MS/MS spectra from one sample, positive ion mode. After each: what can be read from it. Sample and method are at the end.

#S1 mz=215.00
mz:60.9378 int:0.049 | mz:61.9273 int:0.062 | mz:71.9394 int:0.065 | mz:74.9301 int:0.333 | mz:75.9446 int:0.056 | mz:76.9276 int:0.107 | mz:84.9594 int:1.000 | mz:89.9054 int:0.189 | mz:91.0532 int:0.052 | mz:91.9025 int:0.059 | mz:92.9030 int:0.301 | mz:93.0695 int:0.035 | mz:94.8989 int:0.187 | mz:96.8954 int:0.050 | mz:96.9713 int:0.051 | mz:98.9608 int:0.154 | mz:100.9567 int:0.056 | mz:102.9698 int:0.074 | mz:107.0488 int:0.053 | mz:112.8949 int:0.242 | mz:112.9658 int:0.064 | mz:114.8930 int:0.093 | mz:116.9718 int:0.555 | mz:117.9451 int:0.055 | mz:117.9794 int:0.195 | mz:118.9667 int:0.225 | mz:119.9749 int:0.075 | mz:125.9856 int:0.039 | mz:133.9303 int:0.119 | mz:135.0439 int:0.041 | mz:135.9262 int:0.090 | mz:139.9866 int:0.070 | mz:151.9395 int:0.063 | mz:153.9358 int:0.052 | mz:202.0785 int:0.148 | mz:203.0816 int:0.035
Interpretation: Reads as inorganic or metal-containing ion. Estimated probability 0.80. RT 13.2 min.

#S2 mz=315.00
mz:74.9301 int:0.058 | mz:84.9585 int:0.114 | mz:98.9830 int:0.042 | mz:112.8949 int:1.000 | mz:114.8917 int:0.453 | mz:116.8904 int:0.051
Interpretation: Reads as inorganic or metal-containing ion. Estimated probability 0.80. RT 13.2 min.

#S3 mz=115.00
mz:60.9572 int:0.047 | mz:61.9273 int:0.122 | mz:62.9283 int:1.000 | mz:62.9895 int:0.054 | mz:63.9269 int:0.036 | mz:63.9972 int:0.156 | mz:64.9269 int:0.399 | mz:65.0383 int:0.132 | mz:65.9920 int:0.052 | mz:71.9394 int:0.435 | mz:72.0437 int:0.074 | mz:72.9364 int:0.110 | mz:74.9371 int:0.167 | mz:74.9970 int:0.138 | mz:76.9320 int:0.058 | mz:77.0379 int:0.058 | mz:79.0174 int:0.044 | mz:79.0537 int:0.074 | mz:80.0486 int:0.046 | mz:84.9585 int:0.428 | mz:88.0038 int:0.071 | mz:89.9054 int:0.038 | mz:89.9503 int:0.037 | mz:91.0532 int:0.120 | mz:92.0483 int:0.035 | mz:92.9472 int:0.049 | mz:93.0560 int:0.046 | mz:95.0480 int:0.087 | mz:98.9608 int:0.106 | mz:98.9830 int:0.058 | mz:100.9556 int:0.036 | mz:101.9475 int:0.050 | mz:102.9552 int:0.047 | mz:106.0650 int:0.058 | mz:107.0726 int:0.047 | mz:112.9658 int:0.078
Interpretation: No confident formula. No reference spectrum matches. RT 13.2 min.

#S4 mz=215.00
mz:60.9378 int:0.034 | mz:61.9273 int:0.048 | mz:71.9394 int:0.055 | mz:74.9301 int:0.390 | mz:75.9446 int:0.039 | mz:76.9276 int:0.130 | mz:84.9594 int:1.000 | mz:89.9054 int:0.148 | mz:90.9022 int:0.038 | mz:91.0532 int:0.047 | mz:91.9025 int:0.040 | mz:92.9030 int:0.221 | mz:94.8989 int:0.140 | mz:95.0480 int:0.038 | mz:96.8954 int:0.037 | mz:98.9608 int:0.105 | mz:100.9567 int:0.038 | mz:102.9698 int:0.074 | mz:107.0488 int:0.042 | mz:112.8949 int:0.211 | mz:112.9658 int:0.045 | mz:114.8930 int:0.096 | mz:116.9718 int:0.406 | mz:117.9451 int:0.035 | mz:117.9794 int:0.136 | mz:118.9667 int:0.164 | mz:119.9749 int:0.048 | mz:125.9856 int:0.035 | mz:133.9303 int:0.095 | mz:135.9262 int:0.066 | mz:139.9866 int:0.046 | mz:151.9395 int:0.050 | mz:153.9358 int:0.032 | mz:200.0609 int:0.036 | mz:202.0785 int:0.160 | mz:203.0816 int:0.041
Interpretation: Reads as inorganic or metal-containing ion. Estimated probability 0.80. RT 13.2 min.

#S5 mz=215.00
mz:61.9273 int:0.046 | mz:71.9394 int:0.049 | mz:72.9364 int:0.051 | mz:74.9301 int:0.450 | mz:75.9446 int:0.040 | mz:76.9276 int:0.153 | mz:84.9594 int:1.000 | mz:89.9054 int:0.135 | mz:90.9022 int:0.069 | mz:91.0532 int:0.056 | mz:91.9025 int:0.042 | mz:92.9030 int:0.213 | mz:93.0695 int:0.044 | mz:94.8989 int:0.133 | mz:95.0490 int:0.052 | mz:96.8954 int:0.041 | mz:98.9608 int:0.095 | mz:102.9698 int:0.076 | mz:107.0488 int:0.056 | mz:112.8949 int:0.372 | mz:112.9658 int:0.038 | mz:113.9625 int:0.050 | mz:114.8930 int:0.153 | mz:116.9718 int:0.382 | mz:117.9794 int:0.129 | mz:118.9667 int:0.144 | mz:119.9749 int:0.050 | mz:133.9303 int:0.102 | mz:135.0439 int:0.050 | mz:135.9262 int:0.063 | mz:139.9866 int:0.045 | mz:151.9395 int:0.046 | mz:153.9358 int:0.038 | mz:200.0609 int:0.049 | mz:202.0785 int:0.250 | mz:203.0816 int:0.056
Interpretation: Reads as inorganic or metal-containing ion. Estimated probability 0.80. RT 13.2 min.

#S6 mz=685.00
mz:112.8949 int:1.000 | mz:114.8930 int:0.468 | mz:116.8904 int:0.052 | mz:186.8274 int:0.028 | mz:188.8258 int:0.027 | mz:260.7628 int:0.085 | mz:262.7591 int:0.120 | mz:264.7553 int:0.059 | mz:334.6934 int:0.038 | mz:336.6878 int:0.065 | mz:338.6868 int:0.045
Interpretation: Reads as inorganic or metal-containing ion. Estimated probability 0.80. RT 13.2 min.

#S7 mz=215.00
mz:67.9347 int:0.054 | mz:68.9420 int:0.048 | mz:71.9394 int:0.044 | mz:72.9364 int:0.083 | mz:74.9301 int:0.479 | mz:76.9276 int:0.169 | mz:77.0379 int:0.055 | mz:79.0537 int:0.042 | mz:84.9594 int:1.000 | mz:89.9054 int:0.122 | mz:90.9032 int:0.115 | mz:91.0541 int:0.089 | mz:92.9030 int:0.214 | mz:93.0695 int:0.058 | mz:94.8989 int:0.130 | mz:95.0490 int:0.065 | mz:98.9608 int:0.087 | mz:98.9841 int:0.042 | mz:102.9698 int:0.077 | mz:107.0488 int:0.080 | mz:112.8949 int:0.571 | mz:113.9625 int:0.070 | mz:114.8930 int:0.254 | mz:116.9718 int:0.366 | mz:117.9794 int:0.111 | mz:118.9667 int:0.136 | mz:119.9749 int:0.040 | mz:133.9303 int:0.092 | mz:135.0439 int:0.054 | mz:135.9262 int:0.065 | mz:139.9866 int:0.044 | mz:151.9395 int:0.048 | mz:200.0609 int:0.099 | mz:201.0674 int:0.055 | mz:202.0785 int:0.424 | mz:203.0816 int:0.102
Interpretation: Reads as inorganic or metal-containing ion. Estimated probability 0.80. RT 13.3 min.

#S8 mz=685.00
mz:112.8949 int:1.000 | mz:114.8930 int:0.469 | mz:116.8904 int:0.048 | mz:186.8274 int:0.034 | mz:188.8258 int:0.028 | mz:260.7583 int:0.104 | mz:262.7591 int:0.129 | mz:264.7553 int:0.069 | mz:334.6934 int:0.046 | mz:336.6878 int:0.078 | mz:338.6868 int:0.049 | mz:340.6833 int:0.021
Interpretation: Reads as inorganic or metal-containing ion. Estimated probability 0.80. RT 13.3 min.

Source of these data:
Source given for the study: Water
Material: river water passive sampler extract
Method: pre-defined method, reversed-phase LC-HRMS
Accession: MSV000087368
